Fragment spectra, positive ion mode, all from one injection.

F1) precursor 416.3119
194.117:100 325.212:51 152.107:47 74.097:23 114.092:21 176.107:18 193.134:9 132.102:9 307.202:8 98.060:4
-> Low-mass fragments fit 152.107 C9H14NO+, 132.102 C6H14NO2+, 114.092 C6H12NO+, 74.097 C4H12N+. Formula: undetermined. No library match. It comes off at 3.5 min.

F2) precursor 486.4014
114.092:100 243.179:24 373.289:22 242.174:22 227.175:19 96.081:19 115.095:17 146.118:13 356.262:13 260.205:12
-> Low-mass fragments fit 146.118 C7H16NO2+, 114.092 C6H12NO+, 96.081 C6H10N+. Formula: undetermined. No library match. It comes off at 3.6 min.

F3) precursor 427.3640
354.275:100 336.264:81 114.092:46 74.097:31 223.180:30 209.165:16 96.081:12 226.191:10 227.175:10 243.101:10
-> Low-mass fragments fit 114.092 C6H12NO+, 96.081 C6H10N+, 74.097 C4H12N+. Formula: undetermined. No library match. It comes off at 3.6 min.

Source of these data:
Source given for the study: environmental samples
Mass spectrometer: Q Exactive
Preparation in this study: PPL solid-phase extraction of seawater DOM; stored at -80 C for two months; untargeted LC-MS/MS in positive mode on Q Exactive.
Method: LC-MS/MS positive mode, Q Exactive
Depth: 5m
Material: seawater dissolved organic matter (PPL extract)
Setting: shipboard incubation experiment
Time: start (T0)
Title: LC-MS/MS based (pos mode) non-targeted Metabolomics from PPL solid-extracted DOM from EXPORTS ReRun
